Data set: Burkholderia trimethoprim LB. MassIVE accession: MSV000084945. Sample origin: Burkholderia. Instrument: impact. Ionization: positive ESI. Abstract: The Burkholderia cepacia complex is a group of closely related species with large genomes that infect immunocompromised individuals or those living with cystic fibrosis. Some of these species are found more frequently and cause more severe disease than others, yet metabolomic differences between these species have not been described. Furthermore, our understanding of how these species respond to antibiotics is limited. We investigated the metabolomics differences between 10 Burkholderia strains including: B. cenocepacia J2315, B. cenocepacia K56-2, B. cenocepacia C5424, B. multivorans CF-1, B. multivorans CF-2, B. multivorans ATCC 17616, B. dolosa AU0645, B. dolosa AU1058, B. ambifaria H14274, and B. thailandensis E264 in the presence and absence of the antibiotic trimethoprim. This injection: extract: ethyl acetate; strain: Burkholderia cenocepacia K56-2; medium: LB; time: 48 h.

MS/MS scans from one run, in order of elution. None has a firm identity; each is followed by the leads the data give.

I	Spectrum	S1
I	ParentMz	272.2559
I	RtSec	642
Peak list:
69.0703: 2
82.0655: 2
83.0857: 5 = C6H11+
97.1013: 3
99.0917: 12
100.0986: 2
226.2524: 100 = C15H32N+ (CH2O2 lost)
227.2556: 18
254.2343: 5
272.2578: 39 = precursor
Tentatively 2-aminohexadecanoic acid, CCCCCCCCCCCCCCC(N)C(=O)O or a related isomer (C16H33NO2, [M+H]+).
Candidates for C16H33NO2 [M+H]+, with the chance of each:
- 2-aminohexadecanoic acid, CCCCCCCCCCCCCCC(N)C(=O)O, p=52%
- something else, p=48%

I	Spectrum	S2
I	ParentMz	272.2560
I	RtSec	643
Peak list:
69.0705: 2
82.0655: 4
83.0733: 3
83.0857: 5 = C6H11+
85.0764: 2
97.1016: 3
99.0917: 20
100.0756: 2
100.0986: 4
226.2524: 100 = C15H32N+ (CH2O2 lost)
227.2559: 17
253.2267: 2
254.2345: 9
272.2578: 36 = precursor
Tentatively 2-aminohexadecanoic acid, CCCCCCCCCCCCCCC(N)C(=O)O or a related isomer (C16H33NO2, [M+H]+). Likely class: Carboxylic acids and derivatives.
Candidates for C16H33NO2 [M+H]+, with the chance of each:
- 2-aminohexadecanoic acid, CCCCCCCCCCCCCCC(N)C(=O)O, p=50%
- something else, p=50%

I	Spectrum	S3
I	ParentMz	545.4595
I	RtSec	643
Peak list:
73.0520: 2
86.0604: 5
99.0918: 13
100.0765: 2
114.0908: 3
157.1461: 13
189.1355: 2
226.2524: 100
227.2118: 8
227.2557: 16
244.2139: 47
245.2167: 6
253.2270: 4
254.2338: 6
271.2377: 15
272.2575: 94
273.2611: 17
Low-mass fragments fit 99.0918 C5H11N2+, 86.0604 C4H8NO+.

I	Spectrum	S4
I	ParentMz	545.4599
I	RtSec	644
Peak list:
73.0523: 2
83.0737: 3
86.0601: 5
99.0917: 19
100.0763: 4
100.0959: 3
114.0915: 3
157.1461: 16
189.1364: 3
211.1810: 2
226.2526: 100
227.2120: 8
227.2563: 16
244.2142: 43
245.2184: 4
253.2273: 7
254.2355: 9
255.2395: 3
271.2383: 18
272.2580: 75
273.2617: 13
Low-mass fragments fit 99.0917 C5H11N2+, 86.0601 C4H8NO+.

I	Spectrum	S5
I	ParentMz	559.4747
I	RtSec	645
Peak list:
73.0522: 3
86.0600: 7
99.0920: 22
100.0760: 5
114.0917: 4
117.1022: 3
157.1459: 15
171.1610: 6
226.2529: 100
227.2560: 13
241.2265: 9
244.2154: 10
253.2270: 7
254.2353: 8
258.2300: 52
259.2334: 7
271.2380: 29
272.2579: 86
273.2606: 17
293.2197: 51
Low-mass fragments fit 99.0920 C5H11N2+, 86.0600 C4H8NO+.

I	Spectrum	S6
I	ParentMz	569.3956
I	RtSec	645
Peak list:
95.0341: 12
99.0923: 12 = C5H11N2+
108.0421: 10 = C4H7NNaO+
110.0573: 5
122.0575: 7 = C5H9NNaO+
179.1278: 26
183.1616: 5
211.1176: 16
223.1409: 36
224.1446: 5
226.2522: 51 = C15H32N+
253.2275: 8 = C15H29N2O+
254.2351: 5
266.1955: 11
270.2300: 24
271.2372: 18
272.2578: 44 = C16H34NO2+
273.2602: 4
293.2192: 12
294.2219: 10 = C21H28N+
296.1942: 100
297.1976: 21
Tentative composition C26H54N6NaO6+. A better scan would help confirm this.

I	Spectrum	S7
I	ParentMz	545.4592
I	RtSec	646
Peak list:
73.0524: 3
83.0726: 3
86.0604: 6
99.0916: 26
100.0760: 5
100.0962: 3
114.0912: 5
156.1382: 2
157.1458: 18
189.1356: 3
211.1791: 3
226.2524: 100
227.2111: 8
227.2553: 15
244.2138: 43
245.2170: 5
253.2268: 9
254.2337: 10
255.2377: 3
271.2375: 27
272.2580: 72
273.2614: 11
Low-mass fragments fit 99.0916 C5H11N2+, 86.0604 C4H8NO+.

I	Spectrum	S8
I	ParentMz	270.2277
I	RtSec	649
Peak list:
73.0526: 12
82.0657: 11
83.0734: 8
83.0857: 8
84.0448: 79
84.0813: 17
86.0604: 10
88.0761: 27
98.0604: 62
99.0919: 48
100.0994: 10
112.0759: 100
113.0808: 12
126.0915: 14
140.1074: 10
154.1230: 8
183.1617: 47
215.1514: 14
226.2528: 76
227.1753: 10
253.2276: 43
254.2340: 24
Low-mass fragments fit 99.0919 C5H11N2+, 84.0813 C5H10N+, 82.0657 C5H8N+.
